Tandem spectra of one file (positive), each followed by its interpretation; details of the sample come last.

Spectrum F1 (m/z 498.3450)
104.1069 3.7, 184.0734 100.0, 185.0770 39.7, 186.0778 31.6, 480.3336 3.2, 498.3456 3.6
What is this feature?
Best ion formula, uncertain: C24H51NO7P+. What was isolated is the M+2 isotope of that ion. Retention time: 7.3 min.

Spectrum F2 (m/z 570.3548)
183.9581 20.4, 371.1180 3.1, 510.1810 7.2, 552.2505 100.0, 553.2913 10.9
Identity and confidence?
Ion formula C30H53NO7P+; adduct and structure open. This scan alone may not settle the call. Much of the strong signal is not assigned to this ion. Retention time: 7.3 min.

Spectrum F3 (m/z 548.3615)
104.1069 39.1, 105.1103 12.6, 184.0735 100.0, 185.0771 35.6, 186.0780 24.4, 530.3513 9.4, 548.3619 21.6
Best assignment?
A weak lead: LPC 20:3, C28H52NO7P, [M+H]+. What was isolated is the M+2 isotope of that ion. Retention time: 7.3 min.

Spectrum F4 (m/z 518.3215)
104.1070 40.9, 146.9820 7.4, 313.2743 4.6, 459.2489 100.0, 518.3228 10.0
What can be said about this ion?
Precursor loses C3H9N to 459.2489. Probably LPC 16:0, C24H50NO7P, as [M+Na]+. Retention time: 7.5 min.

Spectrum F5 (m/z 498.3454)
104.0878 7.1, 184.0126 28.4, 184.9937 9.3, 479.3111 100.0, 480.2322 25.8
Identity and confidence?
Ion formula C24H51NO7P+; adduct and structure open. What was isolated is the M+2 isotope of that ion. Retention time: 7.5 min.

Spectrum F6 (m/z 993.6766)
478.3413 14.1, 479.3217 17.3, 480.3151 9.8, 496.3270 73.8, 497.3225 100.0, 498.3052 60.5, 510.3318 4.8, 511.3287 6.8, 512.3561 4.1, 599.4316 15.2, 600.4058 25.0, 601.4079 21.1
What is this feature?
Best ion formula, uncertain: C48H101N2O14P2+. What was isolated is the M+2 isotope of that ion. Retention time: 7.6 min.

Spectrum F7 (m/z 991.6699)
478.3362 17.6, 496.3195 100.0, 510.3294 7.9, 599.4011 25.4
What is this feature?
Ion formula C48H101N2O14P2+; adduct and structure open. This scan alone may not settle the call. Retention time: 7.7 min.

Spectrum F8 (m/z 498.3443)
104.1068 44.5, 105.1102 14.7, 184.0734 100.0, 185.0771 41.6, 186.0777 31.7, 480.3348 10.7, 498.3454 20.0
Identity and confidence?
Precursor loses H2O to 480.3348. Best ion formula, uncertain: C24H51NO7P+. What was isolated is the M+2 isotope of that ion. Retention time: 7.7 min.

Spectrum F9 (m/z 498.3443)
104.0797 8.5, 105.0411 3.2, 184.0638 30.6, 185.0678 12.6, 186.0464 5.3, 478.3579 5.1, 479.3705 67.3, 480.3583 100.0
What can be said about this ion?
Best ion formula, uncertain: C27H48NO7+. This scan alone may not settle the call. Much of the strong signal is not assigned to this ion. Retention time: 7.7 min.

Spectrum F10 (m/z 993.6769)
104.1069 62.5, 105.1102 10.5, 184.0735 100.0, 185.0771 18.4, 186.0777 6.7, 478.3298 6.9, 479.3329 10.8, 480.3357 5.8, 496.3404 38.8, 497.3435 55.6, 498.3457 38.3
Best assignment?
Ion formula C48H101N2O14P2+; adduct and structure open. What was isolated is the M+2 isotope of that ion. Retention time: 7.7 min.

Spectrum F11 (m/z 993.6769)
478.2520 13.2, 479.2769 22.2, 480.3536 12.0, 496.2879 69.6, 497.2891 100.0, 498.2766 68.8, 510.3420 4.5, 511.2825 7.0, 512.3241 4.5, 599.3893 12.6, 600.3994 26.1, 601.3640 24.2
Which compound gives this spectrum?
Best ion formula, uncertain: C48H101N2O14P2+. What was isolated is the M+2 isotope of that ion. Retention time: 7.7 min.

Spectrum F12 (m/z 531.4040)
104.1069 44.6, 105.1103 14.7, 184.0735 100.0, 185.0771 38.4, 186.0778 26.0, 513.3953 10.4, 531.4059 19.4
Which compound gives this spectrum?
Precursor loses H2O to 513.3953. Fragments with one fitting formula: 104.1069 C5H14NO+. Commonly read as 104.1069 (choline), though other structures fit. No confident formula. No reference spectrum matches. Retention time: 7.8 min.

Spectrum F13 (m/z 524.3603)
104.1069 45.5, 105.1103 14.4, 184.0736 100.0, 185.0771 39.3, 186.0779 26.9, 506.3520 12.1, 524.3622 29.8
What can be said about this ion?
Precursor loses H2O to 506.3520. Best ion formula, uncertain: C26H53NO7P+. Class: Glycerophospholipids. What was isolated is the M+2 isotope of that ion. Retention time: 7.8 min.

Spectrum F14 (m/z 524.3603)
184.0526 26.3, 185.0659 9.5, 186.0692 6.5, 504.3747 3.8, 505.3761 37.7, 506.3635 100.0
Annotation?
Best ion formula, uncertain: C26H53NO7P+. What was isolated is the M+2 isotope of that ion. Retention time: 7.8 min.

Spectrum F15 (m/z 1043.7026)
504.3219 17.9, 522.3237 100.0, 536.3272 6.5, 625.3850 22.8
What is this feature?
Ion formula C52H105N2O14P2+; adduct and structure open. This scan alone may not settle the call. Much of the strong signal is not assigned to this ion. Retention time: 7.8 min.

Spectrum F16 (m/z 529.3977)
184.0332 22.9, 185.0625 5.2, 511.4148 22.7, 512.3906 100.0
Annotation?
Best ion formula, uncertain: C32H53N2O4+. This scan alone may not settle the call. Much of the strong signal is not assigned to this ion. Retention time: 7.8 min.

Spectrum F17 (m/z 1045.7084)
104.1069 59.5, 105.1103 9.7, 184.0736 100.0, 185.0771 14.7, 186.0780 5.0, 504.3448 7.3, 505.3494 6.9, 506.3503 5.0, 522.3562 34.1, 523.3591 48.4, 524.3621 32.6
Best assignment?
Ion formula C52H105N2O14P2+; adduct and structure open. What was isolated is the M+2 isotope of that ion. Retention time: 7.9 min.

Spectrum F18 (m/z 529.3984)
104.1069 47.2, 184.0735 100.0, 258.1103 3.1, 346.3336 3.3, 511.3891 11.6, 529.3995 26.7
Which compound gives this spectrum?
Precursor loses H2O to 511.3891. Fragments with one fitting formula: 104.1069 C5H14NO+. Commonly read as 104.1069 (choline), though other structures fit. Formula candidates: C25H58N2O7P+ (score 0.26, explains 100%). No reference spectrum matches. Retention time: 7.9 min.

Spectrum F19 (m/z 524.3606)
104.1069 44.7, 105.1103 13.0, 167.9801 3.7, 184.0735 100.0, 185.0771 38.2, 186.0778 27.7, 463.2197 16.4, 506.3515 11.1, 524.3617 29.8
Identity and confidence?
Precursor loses H2O to 506.3515. Ion formula C26H53NO7P+; adduct and structure open. Class: Glycerophospholipids. What was isolated is the M+2 isotope of that ion. Retention time: 8.0 min.

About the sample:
Instrument: LTQ Velos ETD
Method: LC-MS/MS lipidomics positive mode
Run type: pooled QC
Dataset: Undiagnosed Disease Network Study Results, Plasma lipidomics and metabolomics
